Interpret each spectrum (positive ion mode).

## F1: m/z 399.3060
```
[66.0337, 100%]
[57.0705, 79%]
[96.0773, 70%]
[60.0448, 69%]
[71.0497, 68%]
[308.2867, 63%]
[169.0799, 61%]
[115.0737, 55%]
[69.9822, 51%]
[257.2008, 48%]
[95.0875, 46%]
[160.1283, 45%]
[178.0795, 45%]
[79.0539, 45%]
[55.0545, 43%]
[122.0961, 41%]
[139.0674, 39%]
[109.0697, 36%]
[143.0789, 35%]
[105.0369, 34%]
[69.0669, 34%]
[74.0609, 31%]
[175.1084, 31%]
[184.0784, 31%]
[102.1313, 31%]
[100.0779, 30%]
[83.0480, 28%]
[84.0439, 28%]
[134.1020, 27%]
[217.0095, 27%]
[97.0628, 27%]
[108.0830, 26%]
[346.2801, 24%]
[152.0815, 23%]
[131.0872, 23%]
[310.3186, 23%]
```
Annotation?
Low-mass fragments fit 74.0609 C3H8NO+, 66.0337 C4H4N+, 60.0448 C2H6NO+, 57.0705 C4H9+, 55.0545 C4H7+. Elutes at 3.6 min.

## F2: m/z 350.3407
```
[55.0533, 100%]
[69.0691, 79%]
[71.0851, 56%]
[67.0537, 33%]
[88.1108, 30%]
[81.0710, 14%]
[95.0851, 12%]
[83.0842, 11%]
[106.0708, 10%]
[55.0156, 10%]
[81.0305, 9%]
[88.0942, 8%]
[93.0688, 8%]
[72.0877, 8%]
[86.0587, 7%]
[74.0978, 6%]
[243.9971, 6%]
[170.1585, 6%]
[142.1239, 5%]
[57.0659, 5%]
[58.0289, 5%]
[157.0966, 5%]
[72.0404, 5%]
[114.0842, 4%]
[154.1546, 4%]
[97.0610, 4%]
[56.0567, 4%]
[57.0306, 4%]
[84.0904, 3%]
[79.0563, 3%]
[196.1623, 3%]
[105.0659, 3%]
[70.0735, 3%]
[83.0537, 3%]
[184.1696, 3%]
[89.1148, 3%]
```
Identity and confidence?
[M+H]+ of C23H43NO; probably amylamine-C18:2, CCCCCC=CCC=CCCCCCCCC(=O)NCCCCC or a near isomer. Elutes at 3.9 min.
Fragment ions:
55.0533 C4H7+
58.0289 C2H4NO+
67.0537 C5H7+
69.0691 C5H9+
71.0851 C5H11+
74.0978 C4H12N+
81.0710 C6H9+
83.0842 C6H11+
86.0587 C4H8NO+
88.1108 C5H14N+
93.0688 C7H9+
95.0851 C7H11+
142.1239 C8H16NO+

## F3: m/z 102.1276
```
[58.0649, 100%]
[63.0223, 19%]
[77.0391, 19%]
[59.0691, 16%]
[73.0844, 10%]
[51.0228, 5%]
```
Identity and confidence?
C6H16N+; most likely C6H15N as [M+H]+. No structure assigned. A better scan would help confirm this. Elutes at 3.7 min.
Fragment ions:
58.0649 C3H8N+ (loss of C3H8)
Structure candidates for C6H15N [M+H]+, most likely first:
Triethylamine, CCN(CC)CC: 0.34
1,3-Dimethylbutylamine, CC(C)CC(C)N: 0.09
N,N-dimethylbutylamine, CCCCN(C)C: 0.07
other: 0.50

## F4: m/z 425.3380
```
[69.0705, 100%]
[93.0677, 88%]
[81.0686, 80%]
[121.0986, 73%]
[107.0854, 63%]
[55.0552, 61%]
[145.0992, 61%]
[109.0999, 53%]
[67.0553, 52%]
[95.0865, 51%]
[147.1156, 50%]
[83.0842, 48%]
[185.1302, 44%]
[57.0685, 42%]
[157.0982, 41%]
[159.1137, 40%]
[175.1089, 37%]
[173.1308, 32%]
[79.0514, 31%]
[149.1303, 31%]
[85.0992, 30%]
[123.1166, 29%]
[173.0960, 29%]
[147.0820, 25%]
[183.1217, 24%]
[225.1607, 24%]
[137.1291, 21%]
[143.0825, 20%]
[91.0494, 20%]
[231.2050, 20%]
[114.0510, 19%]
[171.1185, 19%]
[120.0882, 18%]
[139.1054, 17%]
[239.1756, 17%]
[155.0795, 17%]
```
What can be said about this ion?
Low-mass fragments fit 123.1166 C9H15+, 107.0854 C8H11+, 95.0865 C7H11+, 83.0842 C6H11+, 69.0705 C5H9+, 67.0553 C5H7+, 57.0685 C4H9+, 55.0552 C4H7+. Elutes at 3.8 min.

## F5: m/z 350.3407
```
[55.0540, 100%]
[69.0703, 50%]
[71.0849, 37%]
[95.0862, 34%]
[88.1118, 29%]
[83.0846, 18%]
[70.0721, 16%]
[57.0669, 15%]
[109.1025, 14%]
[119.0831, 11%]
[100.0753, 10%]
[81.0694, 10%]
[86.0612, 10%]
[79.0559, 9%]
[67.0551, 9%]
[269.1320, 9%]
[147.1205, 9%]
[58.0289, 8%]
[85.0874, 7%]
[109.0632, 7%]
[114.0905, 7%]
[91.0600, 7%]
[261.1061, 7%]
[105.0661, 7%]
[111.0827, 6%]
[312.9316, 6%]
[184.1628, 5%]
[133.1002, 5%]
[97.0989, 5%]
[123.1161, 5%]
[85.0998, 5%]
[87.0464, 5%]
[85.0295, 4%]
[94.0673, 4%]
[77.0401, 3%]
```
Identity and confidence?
C23H44NO+; most likely C23H43NO as [M+H]+. No structure assigned. Elutes at 3.9 min.
Fragment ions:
55.0540 C4H7+
58.0289 C2H4NO+
67.0551 C5H7+
69.0703 C5H9+
71.0849 C5H11+
81.0694 C6H9+
83.0846 C6H11+
85.0998 C6H13+
86.0612 C4H8NO+
88.1118 C5H14N+
95.0862 C7H11+
100.0753 C5H10NO+
109.0632 C7H9O+
109.1025 C8H13+
114.0905 C6H12NO+
123.1161 C9H15+
133.1002 C10H13+

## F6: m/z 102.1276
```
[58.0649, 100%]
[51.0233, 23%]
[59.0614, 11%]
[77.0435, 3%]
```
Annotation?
[M+H]+ of C6H15N, probably Triethylamine, CCN(CC)CC. Elutes at 3.9 min.
Fragment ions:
58.0649 C3H8N+ (loss of C3H8)
Structure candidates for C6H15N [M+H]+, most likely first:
Triethylamine, CCN(CC)CC: 0.76
other: 0.24

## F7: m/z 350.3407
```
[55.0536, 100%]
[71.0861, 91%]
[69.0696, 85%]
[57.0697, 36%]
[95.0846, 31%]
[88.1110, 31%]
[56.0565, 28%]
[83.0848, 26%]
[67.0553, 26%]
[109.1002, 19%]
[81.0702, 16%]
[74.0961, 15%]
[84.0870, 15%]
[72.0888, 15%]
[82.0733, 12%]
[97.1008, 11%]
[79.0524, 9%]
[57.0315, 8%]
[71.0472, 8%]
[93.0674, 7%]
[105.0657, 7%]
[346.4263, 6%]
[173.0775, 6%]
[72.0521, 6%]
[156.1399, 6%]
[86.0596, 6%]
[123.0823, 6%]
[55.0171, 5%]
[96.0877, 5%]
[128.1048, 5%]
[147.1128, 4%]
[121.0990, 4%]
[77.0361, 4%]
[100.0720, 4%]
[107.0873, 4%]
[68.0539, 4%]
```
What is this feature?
C23H44NO+; most likely C23H43NO as [M+H]+. No structure assigned. Elutes at 3.8 min.
Fragment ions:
55.0171 C3H3O+
55.0536 C4H7+
57.0697 C4H9+
67.0553 C5H7+
69.0696 C5H9+
71.0861 C5H11+
74.0961 C4H12N+
81.0702 C6H9+
83.0848 C6H11+
86.0596 C4H8NO+
88.1110 C5H14N+
95.0846 C7H11+
97.1008 C7H13+
109.1002 C8H13+

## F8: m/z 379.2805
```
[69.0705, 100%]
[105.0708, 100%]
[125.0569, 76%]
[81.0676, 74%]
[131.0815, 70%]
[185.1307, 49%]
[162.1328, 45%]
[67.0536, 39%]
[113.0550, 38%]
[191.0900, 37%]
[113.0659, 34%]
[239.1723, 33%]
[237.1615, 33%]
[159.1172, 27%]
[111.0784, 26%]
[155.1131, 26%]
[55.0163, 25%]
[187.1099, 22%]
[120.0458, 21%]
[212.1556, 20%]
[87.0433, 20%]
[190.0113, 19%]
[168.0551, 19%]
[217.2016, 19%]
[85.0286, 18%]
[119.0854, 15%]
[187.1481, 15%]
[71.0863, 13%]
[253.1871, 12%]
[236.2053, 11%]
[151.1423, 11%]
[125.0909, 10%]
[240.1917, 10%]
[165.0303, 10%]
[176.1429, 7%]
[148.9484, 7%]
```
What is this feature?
Low-mass fragments fit 159.1172 C12H15+, 119.0854 C9H11+, 105.0708 C8H9+, 87.0433 C4H7O2+, 85.0286 C4H5O2+, 71.0863 C5H11+, 69.0705 C5H9+, 55.0163 C3H3O+. Elutes at 3.7 min.

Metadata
Organism listed for the study: Marine sponges, algae and tunicates
Study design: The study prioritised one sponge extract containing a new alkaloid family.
Sample metadata: extract: n-BuOH partition of EtOH extract; method: UPLC-QTOF MS/MS, Agilent 6545; material: marine sponge n-BuOH extract
Dataset: Marine Specimens Lab
